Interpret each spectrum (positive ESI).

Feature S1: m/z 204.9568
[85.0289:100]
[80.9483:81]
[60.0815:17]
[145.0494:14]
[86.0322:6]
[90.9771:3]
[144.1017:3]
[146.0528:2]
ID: Likely inorganic or metal-containing ion. This scan alone may not settle the call. Retention 0.2 min.

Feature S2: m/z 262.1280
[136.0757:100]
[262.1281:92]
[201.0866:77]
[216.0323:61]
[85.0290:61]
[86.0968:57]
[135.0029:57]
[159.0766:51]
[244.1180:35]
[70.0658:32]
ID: Ion formula probably C11H20NO6+. Likely class: Carboxylic acids and derivatives. Retention 0.3 min.
Peak assignments: m/z 70.0658 C4H8N+ loss of C7H12O6; m/z 85.0290 C4H5O2+ loss of C7H15NO4; m/z 86.0968 C5H12N+ loss of C6H8O6; m/z 136.0757 C8H10NO+ loss of C3H10O5; m/z 244.1180 C11H18NO5+ loss of H2O; m/z 262.1281 C11H20NO6+ (precursor)

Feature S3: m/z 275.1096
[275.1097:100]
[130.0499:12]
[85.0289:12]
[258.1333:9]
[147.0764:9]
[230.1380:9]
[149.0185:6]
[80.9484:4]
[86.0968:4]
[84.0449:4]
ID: Low-mass fragments fit 147.0764 C5H11N2O3+, 130.0499 C5H8NO3+, 85.0289 C4H5O2+. No confident formula. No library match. Retention 0.4 min.

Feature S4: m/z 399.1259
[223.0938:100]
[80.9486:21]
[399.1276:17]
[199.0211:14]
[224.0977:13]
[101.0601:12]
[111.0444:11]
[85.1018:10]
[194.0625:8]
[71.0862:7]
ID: Ion formula probably C16H24NaO10+. Retention 2.1 min.
Peak assignments: m/z 71.0862 C5H11+; m/z 85.1018 C6H13+; m/z 101.0601 C5H9O2+; m/z 111.0444 C6H7O2+; m/z 199.0211 C6H8NaO6+; m/z 223.0938 C10H16NaO4+ loss of C6H8O6; m/z 399.1276 C16H24NaO10+ (precursor)

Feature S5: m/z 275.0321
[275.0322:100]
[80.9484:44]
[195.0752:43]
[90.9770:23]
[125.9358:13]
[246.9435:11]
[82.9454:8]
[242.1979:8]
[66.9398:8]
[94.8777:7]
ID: Likely inorganic or metal-containing ion. Retention 3.5 min.

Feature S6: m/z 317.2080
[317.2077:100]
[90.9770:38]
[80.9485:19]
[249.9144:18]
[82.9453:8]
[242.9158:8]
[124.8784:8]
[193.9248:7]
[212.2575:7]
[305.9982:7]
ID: Composition C18H30NaO3+; not identified further. This ion alone may not settle the call. Retention 5.5 min.

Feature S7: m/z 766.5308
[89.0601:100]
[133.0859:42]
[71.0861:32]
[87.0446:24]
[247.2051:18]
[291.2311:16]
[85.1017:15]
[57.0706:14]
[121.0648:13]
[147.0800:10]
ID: [M+NH4]+ of C39H72O13; a weak lead is CCCCCCCCCc1ccc(OCCOCCOCCOCCOCCOCCOCCOCCOCCOCCOCCOCCO)cc1 or something close to it. Likely class: Phenol ethers. Retention 5.7 min.
Candidates for C39H72O13 [M+NH4]+, with the chance of each: CCCCCCCCCc1ccc(OCCOCCOCCOCCOCCOCCOCCOCCOCCOCCOCCOCCO)cc1 (34%); CCCCCCC(C)(C)c1ccc(OCCOCCOCCOCCOCCOCCOCCOCCOCCOCCOCCOCCO)cc1 (10%); CCC(C)CCC(CC)c1ccc(OCCOCCOCCOCCOCCOCCOCCOCCOCCOCCOCCOCCO)cc1 (6%); CCCCC(CCCC)c1ccc(OCCOCCOCCOCCOCCOCCOCCOCCOCCOCCOCCOCCO)cc1 (3%); not listed (47%)
Peak assignments: m/z 57.0706 C4H9+; m/z 71.0861 C5H11+; m/z 85.1017 C6H13+; m/z 87.0446 C4H7O2+; m/z 89.0601 C4H9O2+; m/z 121.0648 C8H9O+; m/z 133.0859 C6H13O3+; m/z 147.0800 C10H11O+; m/z 247.2051 C17H27O+; m/z 291.2311 C19H31O2+

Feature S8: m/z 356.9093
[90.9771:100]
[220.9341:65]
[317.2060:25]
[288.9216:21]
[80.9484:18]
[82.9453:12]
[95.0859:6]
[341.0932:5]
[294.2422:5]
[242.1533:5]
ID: Likely inorganic or metal-containing ion. This scan alone may not settle the call. Retention 6.0 min.

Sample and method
Organism or sample type: Homo sapiens
Acquired on: Q Exactive
Material: blood plasma
Project: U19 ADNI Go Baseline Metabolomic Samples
Keywords: plasma
